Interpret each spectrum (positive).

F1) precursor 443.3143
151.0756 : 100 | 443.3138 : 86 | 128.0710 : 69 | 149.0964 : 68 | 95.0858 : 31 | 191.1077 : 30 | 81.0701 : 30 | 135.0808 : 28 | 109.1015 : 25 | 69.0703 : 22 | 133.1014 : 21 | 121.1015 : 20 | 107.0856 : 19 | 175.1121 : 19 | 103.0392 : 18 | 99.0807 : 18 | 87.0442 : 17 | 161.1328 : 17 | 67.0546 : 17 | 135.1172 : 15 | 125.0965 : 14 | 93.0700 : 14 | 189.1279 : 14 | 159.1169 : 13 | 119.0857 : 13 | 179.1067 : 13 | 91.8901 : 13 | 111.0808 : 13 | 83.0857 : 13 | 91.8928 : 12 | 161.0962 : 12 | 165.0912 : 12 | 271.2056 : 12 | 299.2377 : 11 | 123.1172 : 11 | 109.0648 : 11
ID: Tentative composition C26H44NaO4+. Another ion of the same compound would help confirm this. RT = 4.5 min.
Peaks:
  67.0546 C5H7+
  69.0703 C5H9+
  81.0701 C6H9+
  83.0857 C6H11+
  87.0442 C4H7O2+
  93.0700 C7H9+
  95.0858 C7H11+
  99.0807 C6H11O+
  103.0392 C4H7O3+
  107.0856 C8H11+
  109.0648 C7H9O+
  109.1015 C8H13+
  111.0808 C7H11O+
  119.0857 C9H11+
  121.1015 C9H13+
  123.1172 C9H15+
  125.0965 C8H13O+
  133.1014 C10H13+
  135.0808 C9H11O+
  135.1172 C10H15+
  149.0964 C10H13O+
  151.0756 C9H11O2+
  159.1169 C12H15+
  161.0962 C11H13O+
  161.1328 C12H17+
  165.0912 C10H13O2+
  175.1121 C12H15O+
  179.1067 C11H15O2+
  189.1279 C13H17O+
  191.1077 C12H15O2+
  271.2056 C19H27O+
  299.2377 C21H31O+
  443.3138 precursor

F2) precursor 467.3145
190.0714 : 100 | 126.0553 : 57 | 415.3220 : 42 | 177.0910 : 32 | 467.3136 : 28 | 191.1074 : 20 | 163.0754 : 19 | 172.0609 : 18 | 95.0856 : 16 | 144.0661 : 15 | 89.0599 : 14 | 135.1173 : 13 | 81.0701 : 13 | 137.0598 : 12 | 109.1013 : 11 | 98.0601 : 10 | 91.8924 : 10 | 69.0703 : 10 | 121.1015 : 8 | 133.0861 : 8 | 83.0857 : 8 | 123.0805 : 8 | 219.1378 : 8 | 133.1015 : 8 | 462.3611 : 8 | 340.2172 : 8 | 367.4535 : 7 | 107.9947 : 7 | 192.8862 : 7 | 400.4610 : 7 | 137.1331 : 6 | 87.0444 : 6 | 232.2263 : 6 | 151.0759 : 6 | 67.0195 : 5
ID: Small ions: 172.0609 C7H10NO4+, 151.0759 C9H11O2+, 144.0661 C6H10NO3+, 137.1331 C10H17+, 135.1173 C10H15+, 133.1015 C10H13+, 133.0861 C6H13O3+, 126.0553 C6H8NO2+, 123.0805 C8H11O+, 121.1015 C9H13+, 109.1013 C8H13+, 98.0601 C5H8NO+, 95.0856 C7H11+, 89.0599 C4H9O2+, 87.0444 C4H7O2+, 83.0857 C6H11+, 81.0701 C6H9+, 69.0703 C5H9+. RT = 5.2 min

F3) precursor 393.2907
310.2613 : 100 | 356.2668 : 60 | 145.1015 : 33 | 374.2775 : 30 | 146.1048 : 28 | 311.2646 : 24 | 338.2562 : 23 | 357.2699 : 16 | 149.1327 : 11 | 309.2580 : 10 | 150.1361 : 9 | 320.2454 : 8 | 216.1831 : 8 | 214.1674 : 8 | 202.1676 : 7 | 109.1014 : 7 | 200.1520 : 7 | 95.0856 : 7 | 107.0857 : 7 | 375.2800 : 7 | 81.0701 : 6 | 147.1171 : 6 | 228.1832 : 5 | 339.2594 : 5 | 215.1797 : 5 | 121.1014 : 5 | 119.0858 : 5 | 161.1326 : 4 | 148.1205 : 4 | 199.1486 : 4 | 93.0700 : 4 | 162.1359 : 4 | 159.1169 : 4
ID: Small ions: 149.1327 C11H17+, 147.1171 C11H15+, 145.1015 C11H13+, 109.1014 C8H13+, 107.0857 C8H11+, 95.0856 C7H11+, 81.0701 C6H9+. RT = 4.7 min

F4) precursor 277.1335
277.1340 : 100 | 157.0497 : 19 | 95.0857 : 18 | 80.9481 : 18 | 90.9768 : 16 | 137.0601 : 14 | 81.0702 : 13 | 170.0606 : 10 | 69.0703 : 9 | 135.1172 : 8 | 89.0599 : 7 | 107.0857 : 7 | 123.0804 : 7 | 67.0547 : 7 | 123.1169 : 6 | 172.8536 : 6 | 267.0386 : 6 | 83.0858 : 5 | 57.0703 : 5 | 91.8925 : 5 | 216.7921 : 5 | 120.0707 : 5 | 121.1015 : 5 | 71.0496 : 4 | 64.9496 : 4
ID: Small ions: 135.1172 C10H15+, 123.1169 C9H15+, 123.0804 C8H11O+, 121.1015 C9H13+, 107.0857 C8H11+, 95.0857 C7H11+, 89.0599 C4H9O2+, 83.0858 C6H11+, 81.0702 C6H9+, 71.0496 C4H7O+, 69.0703 C5H9+, 67.0547 C5H7+, 57.0703 C4H9+. Possible markers: 89.0599 (polyethylene glycol unit). RT = 5.1 min

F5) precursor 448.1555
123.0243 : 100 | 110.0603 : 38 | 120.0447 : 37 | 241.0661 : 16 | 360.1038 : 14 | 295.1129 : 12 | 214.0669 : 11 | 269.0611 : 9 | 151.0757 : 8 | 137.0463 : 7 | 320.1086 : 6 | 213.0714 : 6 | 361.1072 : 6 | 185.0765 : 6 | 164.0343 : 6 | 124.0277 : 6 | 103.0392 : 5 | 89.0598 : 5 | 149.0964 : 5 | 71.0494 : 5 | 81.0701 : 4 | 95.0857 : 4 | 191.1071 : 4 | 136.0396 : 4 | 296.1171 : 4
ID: Tentative composition C26H23FNO5+. RT = 5.0 min.
Peaks:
  71.0494 C4H7O+
  81.0701 C6H9+
  95.0857 C7H11+
  103.0392 C4H7O3+
  110.0603 C6H8NO+
  120.0447 C7H6NO+
  123.0243 C7H4FO+
  136.0396 C7H6NO2+
  149.0964 C10H13O+
  151.0757 C9H11O2+
  164.0343 C8H6NO3+
  185.0765 C13H10F+
  213.0714 C14H10FO+
  214.0669 C13H9FNO+

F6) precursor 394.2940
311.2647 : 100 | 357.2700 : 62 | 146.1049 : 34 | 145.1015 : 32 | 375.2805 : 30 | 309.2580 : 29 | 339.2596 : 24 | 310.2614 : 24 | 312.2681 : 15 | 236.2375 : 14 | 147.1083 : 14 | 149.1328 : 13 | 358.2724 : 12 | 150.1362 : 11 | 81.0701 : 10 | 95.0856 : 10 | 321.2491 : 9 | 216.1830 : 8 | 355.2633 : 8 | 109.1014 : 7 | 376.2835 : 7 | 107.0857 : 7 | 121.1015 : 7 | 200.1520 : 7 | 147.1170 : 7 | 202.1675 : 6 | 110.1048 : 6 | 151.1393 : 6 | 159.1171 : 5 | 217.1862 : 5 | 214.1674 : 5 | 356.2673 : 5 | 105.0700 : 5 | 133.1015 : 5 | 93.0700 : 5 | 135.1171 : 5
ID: Small ions: 159.1171 C12H15+, 149.1328 C11H17+, 147.1170 C11H15+, 145.1015 C11H13+, 133.1015 C10H13+, 121.1015 C9H13+, 109.1014 C8H13+, 107.0857 C8H11+, 105.0700 C8H9+, 95.0856 C7H11+, 81.0701 C6H9+. RT = 4.7 min

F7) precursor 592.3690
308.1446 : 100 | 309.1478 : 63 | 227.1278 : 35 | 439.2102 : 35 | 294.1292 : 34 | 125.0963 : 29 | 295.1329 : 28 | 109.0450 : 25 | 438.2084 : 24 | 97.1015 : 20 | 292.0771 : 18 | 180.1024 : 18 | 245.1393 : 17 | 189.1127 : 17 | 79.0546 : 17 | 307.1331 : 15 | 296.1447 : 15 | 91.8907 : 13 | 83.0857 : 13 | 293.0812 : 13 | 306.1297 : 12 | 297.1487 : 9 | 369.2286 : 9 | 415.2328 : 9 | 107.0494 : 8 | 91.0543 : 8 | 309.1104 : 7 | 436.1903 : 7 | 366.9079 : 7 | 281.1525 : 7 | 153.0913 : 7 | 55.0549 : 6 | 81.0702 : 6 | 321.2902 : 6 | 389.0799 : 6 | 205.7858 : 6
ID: Small ions: 125.0963 C8H13O+, 107.0494 C7H7O+, 97.1015 C7H13+, 91.0543 C7H7+, 83.0857 C6H11+, 81.0702 C6H9+, 79.0546 C6H7+. RT = 4.7 min

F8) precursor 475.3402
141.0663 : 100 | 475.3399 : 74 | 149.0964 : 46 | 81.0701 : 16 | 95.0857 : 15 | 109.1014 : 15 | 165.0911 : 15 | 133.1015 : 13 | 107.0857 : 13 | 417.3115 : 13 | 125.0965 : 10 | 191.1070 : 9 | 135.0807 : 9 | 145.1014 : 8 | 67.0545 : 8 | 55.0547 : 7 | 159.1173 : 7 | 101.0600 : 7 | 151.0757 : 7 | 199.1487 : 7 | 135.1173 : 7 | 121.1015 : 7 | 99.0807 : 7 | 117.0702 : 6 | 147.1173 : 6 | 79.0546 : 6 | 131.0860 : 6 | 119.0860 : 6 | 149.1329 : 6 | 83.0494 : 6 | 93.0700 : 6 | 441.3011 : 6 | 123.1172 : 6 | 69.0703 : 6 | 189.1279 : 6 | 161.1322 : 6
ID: Ranked ion formulas (unconfirmed): C25H43N6O3+, score 0.10. Small ions: 161.1322 C12H17+, 159.1173 C12H15+, 151.0757 C9H11O2+, 149.1329 C11H17+, 149.0964 C10H13O+, 147.1173 C11H15+, 145.1014 C11H13+, 141.0663 C6H9N2O2+, 135.1173 C10H15+, 135.0807 C9H11O+, 133.1015 C10H13+, 131.0860 C10H11+, 125.0965 C8H13O+, 123.1172 C9H15+, 121.1015 C9H13+, 119.0860 C9H11+, 117.0702 C9H9+, 109.1014 C8H13+, 107.0857 C8H11+, 101.0600 C5H9O2+, 99.0807 C6H11O+, 95.0857 C7H11+, 93.0700 C7H9+, 83.0494 C5H7O+, 81.0701 C6H9+, 79.0546 C6H7+, 69.0703 C5H9+, 67.0545 C5H7+, 55.0547 C4H7+. RT = 4.6 min

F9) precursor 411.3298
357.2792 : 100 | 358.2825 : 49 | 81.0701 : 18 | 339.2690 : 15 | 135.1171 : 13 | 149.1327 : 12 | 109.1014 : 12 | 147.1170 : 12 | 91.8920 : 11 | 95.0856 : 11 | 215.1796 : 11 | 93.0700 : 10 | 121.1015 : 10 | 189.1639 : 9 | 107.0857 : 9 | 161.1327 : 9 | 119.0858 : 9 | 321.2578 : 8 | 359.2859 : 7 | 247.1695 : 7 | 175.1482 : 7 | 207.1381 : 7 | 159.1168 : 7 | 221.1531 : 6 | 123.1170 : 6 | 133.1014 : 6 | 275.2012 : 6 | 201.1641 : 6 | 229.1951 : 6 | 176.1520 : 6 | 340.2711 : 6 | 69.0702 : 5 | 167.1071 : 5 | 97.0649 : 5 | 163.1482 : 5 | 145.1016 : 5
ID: [M+NH4]+ of C24H40O4; a weak lead is ChenoDeoxyCholic acid, CC(CCC(=O)O)C1CCC2C3C(O)CC4CC(O)CCC4(C)C3CCC12C or something close to it. What was isolated is the M+1 isotope of that ion. RT = 5.0 min

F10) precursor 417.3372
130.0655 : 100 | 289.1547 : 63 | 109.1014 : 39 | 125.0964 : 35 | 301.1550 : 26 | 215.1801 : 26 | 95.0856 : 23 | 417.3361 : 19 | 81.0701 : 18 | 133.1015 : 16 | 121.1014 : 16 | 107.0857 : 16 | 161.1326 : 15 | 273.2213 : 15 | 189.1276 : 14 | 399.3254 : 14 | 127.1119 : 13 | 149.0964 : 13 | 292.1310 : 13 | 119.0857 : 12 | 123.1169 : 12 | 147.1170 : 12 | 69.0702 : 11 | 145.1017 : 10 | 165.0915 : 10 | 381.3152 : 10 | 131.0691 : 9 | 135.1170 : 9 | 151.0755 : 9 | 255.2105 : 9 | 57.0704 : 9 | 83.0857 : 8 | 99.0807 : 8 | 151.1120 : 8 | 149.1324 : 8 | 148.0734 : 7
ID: Composition C27H45O3+; not identified further. RT = 4.5 min.
Peaks:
  57.0704 C4H9+
  69.0702 C5H9+
  81.0701 C6H9+
  83.0857 C6H11+
  95.0856 C7H11+
  99.0807 C6H11O+
  107.0857 C8H11+
  109.1014 C8H13+
  119.0857 C9H11+
  121.1014 C9H13+
  123.1169 C9H15+
  125.0964 C8H13O+
  127.1119 C8H15O+
  133.1015 C10H13+
  135.1170 C10H15+
  145.1017 C11H13+
  147.1170 C11H15+
  149.0964 C10H13O+
  149.1324 C11H17+
  151.0755 C9H11O2+
  151.1120 C10H15O+
  161.1326 C12H17+
  165.0915 C10H13O2+
  189.1276 C13H17O+
  215.1801 C16H23+
  255.2105 C19H27+
  273.2213 C19H29O+
  381.3152 C27H41O+ (loss of 2 H2O)
  399.3254 C27H43O2+ (loss of H2O)
  417.3361 precursor

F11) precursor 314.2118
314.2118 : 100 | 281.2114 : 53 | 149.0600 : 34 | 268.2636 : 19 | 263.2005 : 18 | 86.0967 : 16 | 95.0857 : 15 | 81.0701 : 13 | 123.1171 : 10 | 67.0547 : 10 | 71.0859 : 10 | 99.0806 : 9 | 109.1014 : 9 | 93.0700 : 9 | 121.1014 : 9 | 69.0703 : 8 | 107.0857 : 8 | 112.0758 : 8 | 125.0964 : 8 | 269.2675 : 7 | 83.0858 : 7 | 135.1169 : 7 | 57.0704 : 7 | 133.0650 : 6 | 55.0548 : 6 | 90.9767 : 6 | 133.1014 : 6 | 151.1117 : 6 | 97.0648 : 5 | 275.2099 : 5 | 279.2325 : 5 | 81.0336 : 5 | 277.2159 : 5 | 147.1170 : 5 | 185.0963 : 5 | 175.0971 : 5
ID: Small ions: 151.1117 C10H15O+, 147.1170 C11H15+, 135.1169 C10H15+, 133.1014 C10H13+, 125.0964 C8H13O+, 123.1171 C9H15+, 121.1014 C9H13+, 112.0758 C6H10NO+, 109.1014 C8H13+, 107.0857 C8H11+, 99.0806 C6H11O+, 97.0648 C6H9O+, 95.0857 C7H11+, 93.0700 C7H9+, 86.0967 C5H12N+, 83.0858 C6H11+, 81.0701 C6H9+, 81.0336 C5H5O+, 71.0859 C5H11+, 69.0703 C5H9+, 67.0547 C5H7+, 57.0704 C4H9+, 55.0548 C4H7+. Possible markers: 86.0967 (leucine or isoleucine immonium). RT = 4.9 min

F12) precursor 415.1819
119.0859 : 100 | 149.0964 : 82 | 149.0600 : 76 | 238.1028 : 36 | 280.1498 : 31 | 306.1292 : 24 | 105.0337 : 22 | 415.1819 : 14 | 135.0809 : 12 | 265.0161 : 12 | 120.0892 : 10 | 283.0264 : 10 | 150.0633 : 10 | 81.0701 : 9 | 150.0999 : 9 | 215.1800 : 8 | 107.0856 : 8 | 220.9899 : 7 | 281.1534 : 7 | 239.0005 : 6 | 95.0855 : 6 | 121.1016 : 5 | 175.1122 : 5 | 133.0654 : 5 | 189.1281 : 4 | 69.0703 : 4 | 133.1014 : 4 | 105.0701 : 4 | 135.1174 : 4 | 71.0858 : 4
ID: Small ions: 149.0964 C10H13O+, 135.0809 C9H11O+, 121.1016 C9H13+, 119.0859 C9H11+, 107.0856 C8H11+, 95.0855 C7H11+, 81.0701 C6H9+. RT = 5.1 min

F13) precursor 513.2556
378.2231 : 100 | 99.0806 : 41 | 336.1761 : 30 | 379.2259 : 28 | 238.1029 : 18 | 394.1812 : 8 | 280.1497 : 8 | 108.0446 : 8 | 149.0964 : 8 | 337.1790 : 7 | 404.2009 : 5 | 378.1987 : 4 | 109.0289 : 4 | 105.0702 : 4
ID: Tentative composition C32H34FN2O3+. Another ion of the same compound would help confirm this. RT = 5.2 min.
Peaks:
  99.0806 C6H11O+
  108.0446 C6H6NO+
  149.0964 C10H13O+
  238.1029 C16H13FN+
  280.1497 C19H19FN+
  404.2009 C29H26NO+

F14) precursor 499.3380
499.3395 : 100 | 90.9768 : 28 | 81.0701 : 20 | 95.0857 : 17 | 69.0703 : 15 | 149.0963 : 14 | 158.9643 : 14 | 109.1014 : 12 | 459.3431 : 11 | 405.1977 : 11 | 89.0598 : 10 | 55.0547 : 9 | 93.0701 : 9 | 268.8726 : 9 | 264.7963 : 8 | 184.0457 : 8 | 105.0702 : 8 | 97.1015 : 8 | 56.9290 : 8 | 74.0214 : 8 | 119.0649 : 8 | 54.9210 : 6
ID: Tentative composition C29H48NaO5+. Another ion of the same compound would help confirm this. RT = 5.1 min.
Peaks:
  55.0547 C4H7+
  69.0703 C5H9+
  81.0701 C6H9+
  93.0701 C7H9+
  95.0857 C7H11+
  97.1015 C7H13+
  105.0702 C8H9+
  109.1014 C8H13+
  149.0963 C10H13O+
  499.3395 precursor

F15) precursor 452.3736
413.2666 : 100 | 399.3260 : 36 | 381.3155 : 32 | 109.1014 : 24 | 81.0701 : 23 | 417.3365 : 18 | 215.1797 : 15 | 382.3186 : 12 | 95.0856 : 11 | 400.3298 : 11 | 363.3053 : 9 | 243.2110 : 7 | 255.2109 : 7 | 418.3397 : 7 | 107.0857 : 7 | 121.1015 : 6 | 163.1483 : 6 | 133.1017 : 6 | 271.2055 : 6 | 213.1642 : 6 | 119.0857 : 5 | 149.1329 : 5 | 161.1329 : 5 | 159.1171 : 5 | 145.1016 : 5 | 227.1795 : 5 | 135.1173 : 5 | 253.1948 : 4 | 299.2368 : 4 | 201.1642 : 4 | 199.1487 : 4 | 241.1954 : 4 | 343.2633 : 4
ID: Tentative composition C27H50NO4+. RT = 4.7 min.
Peaks:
  81.0701 C6H9+
  95.0856 C7H11+
  107.0857 C8H11+
  109.1014 C8H13+
  119.0857 C9H11+
  121.1015 C9H13+
  133.1017 C10H13+
  135.1173 C10H15+
  145.1016 C11H13+
  149.1329 C11H17+
  159.1171 C12H15+
  161.1329 C12H17+
  163.1483 C12H19+
  199.1487 C15H19+
  201.1642 C15H21+
  213.1642 C16H21+
  215.1797 C16H23+
  227.1795 C17H23+
  241.1954 C18H25+
  243.2110 C18H27+
  363.3053 C27H39+ (loss of H11NO4)
  381.3155 C27H41O+ (loss of H9NO3)
  399.3260 C27H43O2+ (loss of 2 H2O + NH3)
  417.3365 C27H45O3+ (loss of H2O + NH3)

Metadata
Source: Homo sapiens
Instrument: Q Exactive
Study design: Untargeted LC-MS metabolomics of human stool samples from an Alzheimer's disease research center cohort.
Material: stool
Data set: U19 Stanford ADRC Samples
Keywords: metabolomics, stool samples
